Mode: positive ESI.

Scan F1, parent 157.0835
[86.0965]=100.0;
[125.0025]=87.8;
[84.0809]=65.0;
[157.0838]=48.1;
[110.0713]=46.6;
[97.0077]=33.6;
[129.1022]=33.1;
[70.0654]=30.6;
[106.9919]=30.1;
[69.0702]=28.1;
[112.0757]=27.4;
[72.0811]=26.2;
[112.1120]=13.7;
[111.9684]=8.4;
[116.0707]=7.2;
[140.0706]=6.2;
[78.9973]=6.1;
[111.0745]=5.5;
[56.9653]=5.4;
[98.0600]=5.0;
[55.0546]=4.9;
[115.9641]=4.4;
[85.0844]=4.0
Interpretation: Fragments with one fitting formula: 116.0707 C5H10NO2+, 112.0757 C6H10NO+, 110.0713 C5H8N3+, 84.0809 C5H10N+. tR 0.6 min.

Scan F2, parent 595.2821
[126.0550]=100.0 C6H8NO2+;
[246.1449]=85.5 C10H20N3O4+;
[229.1184]=42.9 C10H17N2O4+;
[204.0868]=36.1 C8H14NO5+;
[212.0919]=30.3 C10H14NO4+;
[84.0445]=23.8 C4H6NO+;
[187.1078]=15.5 C8H15N2O3+;
[166.0862]=14.5 C9H12NO2+;
[228.1345]=12.5 C10H18N3O3+;
[449.2248]=12.2 C18H33N4O9+ loss of C6H10O4;
[138.0551]=11.3 C7H8NO2+;
[75.0443]=10.8 C3H7O2+;
[200.1393]=10.7 C9H18N3O2+;
[86.0965]=8.6 C5H12N+;
[87.0554]=7.7 C3H7N2O+;
[168.0659]=7.0 C8H10NO3+;
[132.1019]=6.9 C6H14NO2+;
[186.0758]=6.8 C8H12NO4+;
[141.1021]=5.5 C7H13N2O+;
[211.1069]=4.1 C10H15N2O3+
Interpretation: C24H43N4O13+; most likely C24H42N4O13 as [M+H]+. No structure assigned. tR 0.6 min.

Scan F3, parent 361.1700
[86.0965]=100.0 C5H12N+;
[116.0706]=53.1 C5H10NO2+;
[72.0811]=24.9 C4H10N+;
[185.0557]=24.4 C7H9N2O4+ loss of C7H16N2O3;
[70.0654]=24.1 C4H8N+;
[129.1023]=22.7 C6H13N2O+;
[185.1650]=22.3 C10H21N2O+ loss of C4H4N2O6;
[84.0809]=20.7 C5H10N+;
[88.0393]=17.4 C3H6NO2+;
[117.0740]=13.6;
[132.1020]=13.1 C6H14NO2+;
[230.0775]=11.4 C8H12N3O5+ loss of C6H13NO2;
[231.0609]=10.0 C8H11N2O6+ loss of C6H14N2O;
[136.0757]=9.7 C8H10NO+;
[213.1602]=8.9 C11H21N2O2+ loss of C3H4N2O5;
[203.0660]=8.2 C7H11N2O5+ loss of C7H14N2O2;
[87.0553]=7.2 C3H7N2O+;
[201.1228]=6.9 C9H17N2O3+ loss of C5H8N2O4;
[130.1062]=6.3;
[148.0604]=6.2 C5H10NO4+;
[70.0290]=6.1 C3H4NO+;
[202.0829]=6.0 C7H12N3O4+ loss of C7H13NO3;
[158.0449]=5.7 C6H8NO4+;
[247.1293]=5.6 C10H19N2O5+ loss of C4H6N2O2;
[184.0721]=5.6 C7H10N3O3+ loss of C7H15NO4;
[130.0500]=5.4 C5H8NO3+;
[307.1642]=5.1;
[84.0447]=5.0 C4H6NO+;
[298.1409]=5.0 C13H20N3O5+ loss of CH5NO2;
[280.1302]=4.7 C13H18N3O4+ loss of CH7NO3;
[186.1686]=4.6;
[143.0453]=4.6 C5H7N2O3+;
[164.1069]=4.3 C10H14NO+ loss of C4H11N3O6;
[166.0864]=4.2 C9H12NO2+ loss of C5H13N3O5;
[200.1284]=4.2 C10H18NO3+ loss of C4H7N3O4;
[87.0997]=4.2
Interpretation: C14H25N4O7+; most likely C14H24N4O7 as [M+H]+. No structure assigned. tR 0.6 min.
Chance of each structure for C14H24N4O7 [M+H]+: Asn-Asp-Ile, CCC(C)C(NC(=O)C(CC(=O)O)NC(=O)C(N)CC(N)=O)C(=O)O 0.10; none of these 0.90

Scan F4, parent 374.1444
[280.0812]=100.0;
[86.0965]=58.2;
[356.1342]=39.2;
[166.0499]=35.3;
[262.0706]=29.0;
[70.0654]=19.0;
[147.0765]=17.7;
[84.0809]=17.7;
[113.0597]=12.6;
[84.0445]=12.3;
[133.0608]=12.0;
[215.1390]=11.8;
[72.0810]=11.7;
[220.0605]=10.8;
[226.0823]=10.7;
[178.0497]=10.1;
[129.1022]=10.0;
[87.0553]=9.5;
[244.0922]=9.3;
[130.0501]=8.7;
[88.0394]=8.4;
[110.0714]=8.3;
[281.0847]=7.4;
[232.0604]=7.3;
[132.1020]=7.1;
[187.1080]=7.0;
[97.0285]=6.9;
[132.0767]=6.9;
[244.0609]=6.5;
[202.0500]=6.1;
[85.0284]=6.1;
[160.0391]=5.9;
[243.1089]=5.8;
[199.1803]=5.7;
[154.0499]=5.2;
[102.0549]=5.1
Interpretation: Losses from the precursor: H2O to 356.1342. Fragments with one fitting formula: 154.0499 C7H8NO3+, 147.0765 C5H11N2O3+, 132.1020 C6H14NO2+, 130.0501 C5H8NO3+, 129.1022 C6H13N2O+, 113.0597 C6H9O2+, 110.0714 C5H8N3+, 102.0549 C4H8NO2+, 97.0285 C5H5O2+, 88.0394 C3H6NO2+, 87.0553 C3H7N2O+, 86.0965 C5H12N+, 85.0284 C4H5O2+, 84.0809 C5H10N+, 84.0445 C4H6NO+, 72.0810 C4H10N+, 70.0654 C4H8N+. Tentative formulas, best first: C13H26N3NaO6P+ 0.45. tR 0.6 min.

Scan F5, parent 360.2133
[86.0965]=100.0 C5H12N+;
[116.0707]=97.9 C5H10NO2+;
[129.1023]=74.1 C6H13N2O+;
[185.1649]=55.3 C10H21N2O+ loss of C6H9NO5;
[84.0809]=49.2 C5H10N+;
[72.0811]=34.6 C4H10N+;
[70.0654]=30.3 C4H8N+;
[213.1599]=19.6 C11H21N2O2+ loss of C5H9NO4;
[136.0758]=15.7 C8H10NO+;
[117.0741]=14.3;
[148.0606]=12.6 C5H10NO4+;
[216.0328]=11.6;
[247.1288]=8.3 C10H19N2O5+ loss of C6H11NO;
[130.1060]=7.9;
[183.1491]=5.7 C10H19N2O+ loss of C6H11NO5;
[101.1074]=4.6 C5H13N2+;
[88.0394]=4.4 C3H6NO2+;
[85.0841]=4.4;
[230.0775]=4.3 C8H12N3O5+ loss of C8H18O;
[132.1019]=4.2 C6H14NO2+;
[206.1024]=4.1 C8H16NO5+ loss of C8H14N2O
Interpretation: Tentatively Leu-Val-Glu, CC(C)CC(N)C(=O)NC(C(=O)NC(CCC(=O)O)C(=O)O)C(C)C or a related isomer (C16H29N3O6, [M+H]+). tR 0.6 min.
Chance of each structure for C16H29N3O6 [M+H]+: Val-Ile-Glu, CCC(C)C(NC(=O)C(N)C(C)C)C(=O)NC(CCC(=O)O)C(=O)O 0.06; Leu-Val-Glu, CC(C)CC(N)C(=O)NC(C(=O)NC(CCC(=O)O)C(=O)O)C(C)C 0.04; Ile-Val-Glu, CCC(C)C(N)C(=O)NC(C(=O)NC(CCC(=O)O)C(=O)O)C(C)C 0.04; none of these 0.86

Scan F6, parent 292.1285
[159.0918]=100.0 C10H11N2+ loss of C4H7NO4;
[275.1023]=65.8 C14H15N2O4+ loss of NH3;
[130.0652]=31.9 C9H8N+ loss of C5H10N2O4;
[132.0808]=29.8 C9H10N+ loss of C5H8N2O4;
[86.0965]=21.4 C5H12N+;
[170.0601]=20.5 C11H8NO+ loss of C3H10N2O3;
[144.0808]=19.6 C10H10N+ loss of C4H8N2O4;
[70.0655]=15.7 C4H8N+;
[84.0809]=15.0 C5H10N+;
[112.0757]=10.6 C6H10NO+ loss of C8H8N2O3;
[72.0811]=10.4 C4H10N+;
[175.0866]=8.4 C10H11N2O+ loss of C4H7NO3;
[129.1021]=7.5 C6H13N2O+ loss of C8H5NO3;
[221.0928]=7.4 C11H13N2O3+ loss of C3H5NO;
[160.0953]=6.6;
[160.0757]=5.9 C10H10NO+ loss of C4H8N2O3;
[247.1079]=5.9 C13H15N2O3+ loss of CH3NO;
[257.0924]=5.7 C14H13N2O3+ loss of H2O + NH3;
[60.0448]=4.8 C2H6NO+;
[292.1301]=4.7 C14H18N3O4+ precursor;
[246.1340]=4.7;
[68.0498]=4.6 C4H6N+;
[246.1700]=4.4;
[116.0346]=4.1 C4H6NO3+ loss of C10H12N2O
Interpretation: [M+H]+ of C14H17N3O4; probably Trp-Ser, NC(Cc1c[nH]c2ccccc12)C(=O)NC(CO)C(=O)O or a near isomer. Likely class: Carboxylic acids and derivatives. tR 0.6 min.
Chance of each structure for C14H17N3O4 [M+H]+: Trp-Ser, NC(Cc1c[nH]c2ccccc12)C(=O)NC(CO)C(=O)O 0.73; none of these 0.27

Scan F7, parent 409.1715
[147.0765]=100.0 C5H11N2O3+;
[120.0808]=78.3 C8H10N+;
[130.0499]=58.5 C5H8NO3+;
[262.1028]=17.5 C9H16N3O6+ loss of C9H9NO;
[84.0445]=16.9 C4H6NO+;
[84.0809]=12.8 C5H10N+;
[217.0980]=12.3 C12H13N2O2+ loss of C6H12N2O5;
[86.0965]=11.4 C5H12N+;
[263.1026]=11.3 C13H15N2O4+ loss of C5H10N2O3;
[235.1078]=11.3 C12H15N2O3+ loss of C6H10N2O4;
[136.0758]=10.9 C8H10NO+;
[101.0710]=10.8 C4H9N2O+;
[129.1022]=10.4 C6H13N2O+;
[133.0608]=8.8 C4H9N2O3+;
[185.0558]=8.7 C7H9N2O4+;
[70.0655]=8.7 C4H8N+;
[245.0756]=7.5;
[88.0393]=7.2 C3H6NO2+;
[72.0811]=6.4 C4H10N+;
[244.0935]=5.1 C9H14N3O5+ loss of C9H11NO2;
[126.0548]=5.0 C6H8NO2+;
[227.0660]=5.0 C9H11N2O5+ loss of C9H14N2O2;
[373.1406]=5.0;
[391.1549]=4.9;
[96.0443]=4.6 C5H6NO+;
[121.0842]=4.2;
[116.0707]=4.1 C5H10NO2+;
[324.1559]=4.0 C15H22N3O5+ loss of C3H3NO2
Interpretation: [M+H]+ of C18H24N4O7; probably Phe-Asp-Gln, NC(=O)CCC(NC(=O)C(CC(=O)O)NC(=O)C(N)Cc1ccccc1)C(=O)O or a near isomer. Likely class: Polypeptides. tR 0.6 min.
Chance of each structure for C18H24N4O7 [M+H]+: Phe-Asp-Gln, NC(=O)CCC(NC(=O)C(CC(=O)O)NC(=O)C(N)Cc1ccccc1)C(=O)O 0.73; none of these 0.27

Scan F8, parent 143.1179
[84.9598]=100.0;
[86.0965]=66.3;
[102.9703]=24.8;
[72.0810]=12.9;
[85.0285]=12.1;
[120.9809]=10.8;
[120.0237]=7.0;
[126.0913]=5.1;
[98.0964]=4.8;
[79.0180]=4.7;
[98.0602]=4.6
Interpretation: The ion is C7H15N2O+. A better scan would help confirm this. Some main peaks are unassigned, so the spectrum may be mixed. tR 0.6 min.

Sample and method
Source: Homo sapiens
Acquired on: Q Exactive
Preparation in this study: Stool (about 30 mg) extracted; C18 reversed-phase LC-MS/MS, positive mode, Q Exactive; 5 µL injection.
Material: feces
Method: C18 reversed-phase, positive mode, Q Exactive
Clinical group: inflammatory bowel disease
Data set: SEED - Hyperbaric
